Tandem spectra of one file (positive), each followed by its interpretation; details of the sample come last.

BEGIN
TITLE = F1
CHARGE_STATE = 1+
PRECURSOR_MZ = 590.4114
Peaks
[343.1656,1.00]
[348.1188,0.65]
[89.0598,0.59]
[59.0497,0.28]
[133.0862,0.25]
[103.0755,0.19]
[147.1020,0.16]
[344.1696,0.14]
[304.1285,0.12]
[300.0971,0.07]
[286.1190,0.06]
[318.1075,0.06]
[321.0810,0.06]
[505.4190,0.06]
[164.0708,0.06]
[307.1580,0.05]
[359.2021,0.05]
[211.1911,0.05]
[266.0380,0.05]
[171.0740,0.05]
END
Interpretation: Likely formula C27H56O12 ([M+NH4]+, ion C27H60NO12+). RT = 203 s

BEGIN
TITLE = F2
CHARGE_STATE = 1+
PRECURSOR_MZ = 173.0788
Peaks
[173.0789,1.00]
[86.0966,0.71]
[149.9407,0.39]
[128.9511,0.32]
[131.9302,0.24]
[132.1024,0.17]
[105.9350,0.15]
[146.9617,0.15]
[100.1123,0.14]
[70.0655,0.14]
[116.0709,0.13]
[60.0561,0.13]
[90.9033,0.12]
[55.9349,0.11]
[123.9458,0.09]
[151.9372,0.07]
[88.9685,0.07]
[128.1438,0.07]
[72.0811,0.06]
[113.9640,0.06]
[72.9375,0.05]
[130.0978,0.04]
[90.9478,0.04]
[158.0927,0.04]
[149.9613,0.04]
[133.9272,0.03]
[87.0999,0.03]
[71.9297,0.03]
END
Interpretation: Reads as inorganic or metal-containing ion. A better scan would help confirm this. (p = 0.78). RT = 22 s

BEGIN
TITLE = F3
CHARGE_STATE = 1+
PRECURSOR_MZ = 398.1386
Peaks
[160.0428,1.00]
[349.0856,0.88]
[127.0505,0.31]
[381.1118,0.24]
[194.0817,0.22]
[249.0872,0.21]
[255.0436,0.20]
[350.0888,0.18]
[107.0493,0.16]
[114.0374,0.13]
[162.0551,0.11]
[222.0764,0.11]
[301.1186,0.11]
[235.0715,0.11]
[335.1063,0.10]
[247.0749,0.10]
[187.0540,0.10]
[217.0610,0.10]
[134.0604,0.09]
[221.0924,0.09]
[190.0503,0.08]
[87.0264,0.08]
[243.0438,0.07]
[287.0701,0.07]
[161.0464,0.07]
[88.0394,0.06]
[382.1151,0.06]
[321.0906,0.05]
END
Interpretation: Ion formula C17H24N3O6S+; adduct and structure open. (p = 0.97). RT = 138 s.
Candidates, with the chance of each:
- COC(=O)C(NC(=O)C(N)c1ccc(O)cc1)C1NC(C(=O)O)C(C)(C)S1 as [M+H]+, p=0.30
- COC1(NC(=O)COc2ccccc2)C(=O)N2C(C(=O)O)C(C)(C)SC21 as [M+NH4]+, p=0.09
- something else, p=0.61
Peaks:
- 87.0264 C4H7S+
- 88.0394 C3H6NO2+
- 107.0493 C7H7O+
- 114.0374 C5H8NS+
- 127.0505 C5H7N2O2+
- 134.0604 C8H8NO+
- 160.0428 C6H10NO2S+
- 162.0551 C9H8NO2+
- 190.0503 C10H8NO3+
- 194.0817 C10H12NO3+
- 217.0610 C11H9N2O3+
- 221.0924 C11H13N2O3+
- 222.0764 C11H12NO4+
- 235.0715 C11H11N2O4+
- 243.0438 C9H11N2O4S+
- 247.0749 C9H15N2O4S+
- 249.0872 C12H13N2O4+
- 255.0436 C10H11N2O4S+
- 287.0701 C11H15N2O5S+
- 301.1186 C16H17N2O4+ (loss of CH7NO2S)
- 321.0906 C15H17N2O4S+ (loss of C2H7NO2)
- 335.1063 C16H19N2O4S+ (loss of CH5NO2)
- 349.0856 C16H17N2O5S+ (loss of CH7NO)
- 381.1118 C17H21N2O6S+ (loss of NH3)

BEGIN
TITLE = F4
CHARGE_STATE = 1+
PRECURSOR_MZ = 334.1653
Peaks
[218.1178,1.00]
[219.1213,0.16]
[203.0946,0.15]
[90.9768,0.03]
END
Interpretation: Best ion formula, uncertain: C18H24NO5+. (p = 0.79). RT = 221 s.
Peaks:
- 203.0946 C12H13NO2+•
- 218.1178 C13H16NO2+

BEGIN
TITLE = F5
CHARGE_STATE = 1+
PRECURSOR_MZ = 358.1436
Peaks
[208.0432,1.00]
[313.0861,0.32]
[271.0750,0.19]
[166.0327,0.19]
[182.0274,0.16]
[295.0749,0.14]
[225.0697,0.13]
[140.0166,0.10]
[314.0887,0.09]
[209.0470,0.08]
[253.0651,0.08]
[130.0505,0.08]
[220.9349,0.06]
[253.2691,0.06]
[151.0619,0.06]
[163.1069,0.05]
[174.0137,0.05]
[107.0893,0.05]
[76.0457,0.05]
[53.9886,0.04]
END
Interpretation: Best ion formula, uncertain: C15H24N3O5S+. (p = 0.70). RT = 117 s.
Candidates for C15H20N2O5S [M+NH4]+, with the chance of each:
- CCOC(=O)C(CSc1cc(NC(C)=O)ccc1O)NC(C)=O (in silico), p=0.11
- something else, p=0.89
Peaks:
- 130.0505 C5H8NO3+
- 140.0166 C6H6NOS+
- 166.0327 C8H8NOS+
- 182.0274 C8H8NO2S+
- 208.0432 C10H10NO2S+
- 225.0697 C10H13N2O2S+
- 253.0651 C11H13N2O3S+
- 271.0750 C11H15N2O4S+ (loss of C4H9NO)
- 295.0749 C13H15N2O4S+ (loss of C2H9NO)
- 313.0861 C13H17N2O5S+ (loss of C2H7N)

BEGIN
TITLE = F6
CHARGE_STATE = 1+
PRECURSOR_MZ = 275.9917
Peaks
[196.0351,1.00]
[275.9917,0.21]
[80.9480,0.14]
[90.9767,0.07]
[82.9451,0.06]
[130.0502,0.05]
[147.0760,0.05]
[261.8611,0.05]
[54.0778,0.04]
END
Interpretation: Mass differences fit SO3 to 196.0351. RT = 36 s

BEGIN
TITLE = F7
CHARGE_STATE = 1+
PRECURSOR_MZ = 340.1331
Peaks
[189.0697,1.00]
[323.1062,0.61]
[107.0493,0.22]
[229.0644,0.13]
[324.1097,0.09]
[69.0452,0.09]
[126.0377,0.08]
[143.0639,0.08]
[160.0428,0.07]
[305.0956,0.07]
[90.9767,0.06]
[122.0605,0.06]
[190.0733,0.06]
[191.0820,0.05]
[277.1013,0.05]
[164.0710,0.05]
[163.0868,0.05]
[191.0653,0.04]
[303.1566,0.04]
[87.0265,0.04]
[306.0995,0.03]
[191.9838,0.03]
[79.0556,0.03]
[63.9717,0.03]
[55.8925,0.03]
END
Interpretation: [M+H]+ of C15H21N3O4S, probably CC1(C)SC(CNC(=O)C(N)c2ccc(O)cc2)NC1C(=O)O. (p = 0.72). RT = 49 s.
Candidates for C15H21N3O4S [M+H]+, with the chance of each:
- CC1(C)SC(CNC(=O)C(N)c2ccc(O)cc2)NC1C(=O)O, p=0.72
- something else, p=0.28
Peaks:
- 69.0452 C3H5N2+
- 107.0493 C7H7O+
- 122.0605 C7H8NO+ from *C(N)c1ccc(O)cc1
- 126.0377 C6H8NS+
- 143.0639 C6H11N2S+
- 160.0428 C6H10NO2S+ from *C1NC(C(=O)O)C(C)(C)S1
- 163.0868 C9H11N2O+
- 164.0710 C9H10NO2+
- 189.0697 C7H13N2O2S+ from *NCC1NC(C(=O)O)C(C)(C)S1
- 191.0820 C10H11N2O2+
- 229.0644 C9H13N2O3S+
- 277.1013 C14H17N2O2S+ (loss of CH5NO2)
- 305.0956 C15H17N2O3S+ (loss of H2O + NH3)
- 323.1062 C15H19N2O4S+ (loss of NH3)

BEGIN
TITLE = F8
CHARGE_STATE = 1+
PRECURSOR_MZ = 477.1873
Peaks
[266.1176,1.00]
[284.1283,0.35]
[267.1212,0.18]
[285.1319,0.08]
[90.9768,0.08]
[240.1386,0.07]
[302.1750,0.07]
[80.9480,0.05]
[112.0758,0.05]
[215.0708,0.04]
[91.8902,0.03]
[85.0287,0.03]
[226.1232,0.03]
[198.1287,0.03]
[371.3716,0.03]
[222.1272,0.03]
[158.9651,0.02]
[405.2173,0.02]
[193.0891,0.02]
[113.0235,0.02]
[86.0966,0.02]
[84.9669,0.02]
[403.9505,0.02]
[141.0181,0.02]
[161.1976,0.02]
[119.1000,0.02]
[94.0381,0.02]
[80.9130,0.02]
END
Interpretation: Best ion formula, uncertain: C23H29N2O9+. (p = 0.59). RT = 219 s.
Peaks:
- 112.0758 C6H10NO+
- 215.0708 C13H11O3+
- 240.1386 C16H18NO+
- 266.1176 C17H16NO2+
- 284.1283 C17H18NO3+
- 302.1750 C18H24NO3+

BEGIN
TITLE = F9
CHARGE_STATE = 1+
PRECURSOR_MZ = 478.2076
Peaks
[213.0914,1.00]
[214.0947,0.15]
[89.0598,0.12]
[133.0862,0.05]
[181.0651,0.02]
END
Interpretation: Fragments with one fitting formula: 133.0862 C6H13O3+, 89.0598 C4H9O2+. RT = 154 s

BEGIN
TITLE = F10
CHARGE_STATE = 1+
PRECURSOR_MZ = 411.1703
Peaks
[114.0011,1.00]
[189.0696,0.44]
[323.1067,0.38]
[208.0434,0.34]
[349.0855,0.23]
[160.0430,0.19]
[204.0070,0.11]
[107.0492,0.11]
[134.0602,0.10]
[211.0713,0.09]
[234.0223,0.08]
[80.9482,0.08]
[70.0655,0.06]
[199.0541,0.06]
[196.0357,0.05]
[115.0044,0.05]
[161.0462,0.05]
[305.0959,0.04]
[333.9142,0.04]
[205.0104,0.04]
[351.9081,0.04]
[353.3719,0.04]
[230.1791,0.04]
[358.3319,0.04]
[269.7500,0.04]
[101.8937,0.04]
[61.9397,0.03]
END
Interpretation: Likely CCNC(C(=O)NC1C(=O)N2C1SC(C)(C)C2C(=O)O)c1ccc(O)cc1 or a close isomer (C18H23N3O5S, [M+NH4]+). (p = 0.78). RT = 39 s.
Candidates, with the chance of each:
- CCNC(C(=O)NC1C(=O)N2C1SC(C)(C)C2C(=O)O)c1ccc(O)cc1 as [M+NH4]+, p=0.21
- CCNC(=O)C(NC(=O)C(N)c1ccc(O)cc1)C1NC(C(=O)O)C(C)(C)S1 as [M+H]+ (in silico), p=0.05
- something else, p=0.74
Peaks:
- 70.0655 C4H8N+
- 107.0492 C7H7O+
- 114.0011 C4H4NOS+
- 134.0602 C8H8NO+
- 160.0430 C6H10NO2S+
- 196.0357 C7H6N3O4+
- 204.0070 C5H6N3O4S+
- 208.0434 C10H10NO2S+
- 211.0713 C9H11N2O4+
- 234.0223 C11H8NO3S+
- 305.0959 C15H17N2O3S+
- 323.1067 C15H19N2O4S+ (loss of C3H8N2O)

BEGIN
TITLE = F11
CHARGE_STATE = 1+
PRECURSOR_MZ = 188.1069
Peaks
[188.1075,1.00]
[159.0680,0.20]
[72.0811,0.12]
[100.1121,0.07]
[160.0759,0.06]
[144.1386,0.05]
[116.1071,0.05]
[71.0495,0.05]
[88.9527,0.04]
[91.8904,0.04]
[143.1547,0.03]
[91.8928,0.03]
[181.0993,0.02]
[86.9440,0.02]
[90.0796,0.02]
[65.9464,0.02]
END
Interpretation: Likely formula C12H13NO ([M+H]+, ion C12H14NO+). (p = 0.87). RT = 196 s.
Peaks:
- 71.0495 C4H7O+
- 72.0811 C4H10N+
- 159.0680 C10H9NO+•
- 160.0759 C10H10NO+ (loss of C2H4)
- 188.1075 C12H14NO+ (precursor)

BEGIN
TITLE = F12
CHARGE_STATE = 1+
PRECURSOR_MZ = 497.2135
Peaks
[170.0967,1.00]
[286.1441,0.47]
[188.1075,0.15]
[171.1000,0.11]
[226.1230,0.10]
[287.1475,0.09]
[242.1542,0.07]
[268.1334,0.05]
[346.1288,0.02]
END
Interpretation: Best ion formula, uncertain: C23H33N2O10+. (p = 0.61). RT = 204 s.
Peaks:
- 170.0967 C12H12N+
- 188.1075 C12H14NO+
- 226.1230 C15H16NO+
- 242.1542 C16H20NO+
- 268.1334 C17H18NO2+
- 286.1441 C17H20NO3+

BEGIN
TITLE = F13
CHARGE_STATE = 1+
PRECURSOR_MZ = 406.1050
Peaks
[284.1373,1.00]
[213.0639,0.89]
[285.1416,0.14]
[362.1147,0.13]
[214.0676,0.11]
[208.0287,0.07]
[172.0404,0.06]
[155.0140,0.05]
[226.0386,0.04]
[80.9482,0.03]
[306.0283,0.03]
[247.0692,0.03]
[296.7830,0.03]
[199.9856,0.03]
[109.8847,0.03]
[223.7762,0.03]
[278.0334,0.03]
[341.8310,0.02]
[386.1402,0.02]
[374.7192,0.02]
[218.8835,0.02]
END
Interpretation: Best ion formula, uncertain: C16H21N3NaO6S+. (p = 0.57). RT = 28 s.
Candidates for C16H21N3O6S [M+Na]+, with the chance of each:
- amoxicilloic acid, CC1(C)SC(C(NC(=O)C(N)c2ccc(O)cc2)C(=O)O)NC1C(=O)O, p=0.45
- something else, p=0.55
Peaks:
- 213.0639 C10H10N2NaO2+
- 284.1373 C14H19N3NaO2+
- 362.1147 C15H21N3NaO4S+ (loss of CO2)

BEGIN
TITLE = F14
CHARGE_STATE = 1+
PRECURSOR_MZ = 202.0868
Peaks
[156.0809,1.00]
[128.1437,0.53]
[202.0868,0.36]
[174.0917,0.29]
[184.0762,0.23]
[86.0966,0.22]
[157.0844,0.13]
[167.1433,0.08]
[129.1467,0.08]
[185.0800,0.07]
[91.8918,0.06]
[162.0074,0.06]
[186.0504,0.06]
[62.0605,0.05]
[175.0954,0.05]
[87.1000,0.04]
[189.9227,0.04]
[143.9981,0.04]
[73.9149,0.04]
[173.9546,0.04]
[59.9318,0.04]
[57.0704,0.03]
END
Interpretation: Likely formula C12H11NO2 ([M+H]+, ion C12H12NO2+). (p = 0.84). RT = 227 s.
Peaks:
- 156.0809 C11H10N+ (loss of CH2O2)
- 174.0917 C11H12NO+ (loss of CO)
- 184.0762 C12H10NO+ (loss of H2O)
- 202.0868 C12H12NO2+ (precursor)

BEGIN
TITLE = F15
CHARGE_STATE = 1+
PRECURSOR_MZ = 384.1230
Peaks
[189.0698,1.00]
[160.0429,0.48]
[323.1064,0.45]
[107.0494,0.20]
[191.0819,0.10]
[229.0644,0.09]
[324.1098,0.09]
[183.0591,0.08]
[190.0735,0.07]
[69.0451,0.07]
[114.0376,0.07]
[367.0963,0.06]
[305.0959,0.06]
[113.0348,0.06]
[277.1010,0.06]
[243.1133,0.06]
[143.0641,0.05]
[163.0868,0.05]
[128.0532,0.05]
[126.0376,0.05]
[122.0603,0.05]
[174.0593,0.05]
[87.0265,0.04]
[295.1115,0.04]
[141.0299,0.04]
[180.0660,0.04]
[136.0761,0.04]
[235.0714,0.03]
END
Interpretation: [M+H]+ of C16H21N3O6S; a weak lead is amoxicilloic acid, CC1(C)SC(C(NC(=O)C(N)c2ccc(O)cc2)C(=O)O)NC1C(=O)O or something close to it. (p = 0.58). RT = 28 s.
Candidates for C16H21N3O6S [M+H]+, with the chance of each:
- amoxicilloic acid, CC1(C)SC(C(NC(=O)C(N)c2ccc(O)cc2)C(=O)O)NC1C(=O)O, p=0.58
- something else, p=0.42
Peaks:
- 69.0451 C3H5N2+
- 87.0265 C4H7S+
- 107.0494 C7H7O+
- 113.0348 C4H5N2O2+
- 114.0376 C5H8NS+
- 122.0603 C7H8NO+
- 126.0376 C6H8NS+
- 128.0532 C6H10NS+
- 143.0641 C6H11N2S+
- 160.0429 C6H10NO2S+
- 163.0868 C9H11N2O+
- 174.0593 C7H12NO2S+
- 183.0591 C8H11N2OS+
- 191.0819 C10H11N2O2+
- 229.0644 C9H13N2O3S+
- 243.1133 C14H15N2O2+
- 277.1010 C14H17N2O2S+
- 295.1115 C14H19N2O3S+ (loss of C2H3NO3)
- 305.0959 C15H17N2O3S+ (loss of CH5NO3)
- 323.1064 C15H19N2O4S+ (loss of CH3NO2)
- 367.0963 C16H19N2O6S+ (loss of NH3)

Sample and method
Organism: Homo sapiens
MS platform: Q Exactive
Study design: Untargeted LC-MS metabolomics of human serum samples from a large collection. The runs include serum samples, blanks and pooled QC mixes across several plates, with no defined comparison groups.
Run details: material: serum
Dataset: U19 T1000 Serum Untargeted Metabolomics
